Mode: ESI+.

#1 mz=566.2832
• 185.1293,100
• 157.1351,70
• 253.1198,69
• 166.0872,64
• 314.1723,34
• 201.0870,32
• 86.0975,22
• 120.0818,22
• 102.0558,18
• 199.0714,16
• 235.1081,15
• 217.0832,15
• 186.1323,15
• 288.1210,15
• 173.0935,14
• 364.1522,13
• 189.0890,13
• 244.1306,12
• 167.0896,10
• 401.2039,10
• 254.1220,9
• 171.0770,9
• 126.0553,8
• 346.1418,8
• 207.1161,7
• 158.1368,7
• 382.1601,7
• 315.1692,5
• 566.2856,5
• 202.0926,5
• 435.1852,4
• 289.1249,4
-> Best ion formula, uncertain: C26H40N5O9+. Retention 211 s.
Annotated peaks: 86.0975 C5H12N+ | 102.0558 C4H8NO2+ | 120.0818 C8H10N+ | 126.0553 C6H8NO2+ | 157.1351 C8H17N2O+ | 166.0872 C9H12NO2+ | 171.0770 C7H11N2O3+ | 173.0935 C7H13N2O3+ | 185.1293 C9H17N2O2+ | 189.0890 C7H13N2O4+ | 217.0832 C8H13N2O5+ | 244.1306 C10H18N3O4+ | 253.1198 C12H17N2O4+ | 288.1210 C11H18N3O6+ | 314.1723 C14H24N3O5+ | 315.1692 C13H23N4O5+ | 346.1418 C17H20N3O5+ | 364.1522 C17H22N3O6+ | 382.1601 C12H24N5O9+ | 401.2039 C17H29N4O7+ | 566.2856 C26H40N5O9+ precursor

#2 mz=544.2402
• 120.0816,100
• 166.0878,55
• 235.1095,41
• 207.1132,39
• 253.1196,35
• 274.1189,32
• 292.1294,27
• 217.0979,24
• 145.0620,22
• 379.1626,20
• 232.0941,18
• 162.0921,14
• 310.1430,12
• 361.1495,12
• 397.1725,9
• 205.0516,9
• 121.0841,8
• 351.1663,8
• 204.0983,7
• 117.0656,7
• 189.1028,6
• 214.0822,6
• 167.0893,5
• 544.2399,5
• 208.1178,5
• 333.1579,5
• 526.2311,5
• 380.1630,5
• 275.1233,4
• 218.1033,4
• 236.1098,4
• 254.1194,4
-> By mass alone: 120.0816 C8H10N+, 117.0656 C4H9N2O2+. Often a marker: 120.0816 (phenylalanine immonium); isomers are possible. No confident formula. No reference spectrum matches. Retention 212 s.

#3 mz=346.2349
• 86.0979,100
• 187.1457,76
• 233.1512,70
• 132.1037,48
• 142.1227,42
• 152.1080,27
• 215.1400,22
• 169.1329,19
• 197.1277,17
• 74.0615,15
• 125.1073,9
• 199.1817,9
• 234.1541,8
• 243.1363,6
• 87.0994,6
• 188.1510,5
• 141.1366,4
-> [M+H]+ of C16H31N3O5; a weak lead is Thr-Leu-Ile, CCC(C)C(NC(=O)C(CC(C)C)NC(=O)C(N)C(C)O)C(=O)O or something close to it. Likely class: Polypeptides. Retention 219 s.
Annotated peaks: 74.0615 C3H8NO+ | 86.0979 C5H12N+ | 125.1073 C7H13N2+ | 142.1227 C8H16NO+ | 152.1080 C9H14NO+ | 187.1457 C9H19N2O2+ | 199.1817 C11H23N2O+ | 215.1400 C10H19N2O3+ | 233.1512 C10H21N2O4+ | 243.1363 C11H19N2O4+

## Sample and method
Source given for the study: food metagenome
Acquired on: maXis
Preparation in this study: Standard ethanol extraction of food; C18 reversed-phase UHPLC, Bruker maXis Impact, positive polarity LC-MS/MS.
Extract: ethanol
Method: C18 RP-UHPLC, maXis Impact, positive LC-MS/MS
Material: Hummus
Project: GFOP - Food - Plate13 complex
Tags: Global FoodOmics, GFOP, food, complex foods, metabolome, microbiome
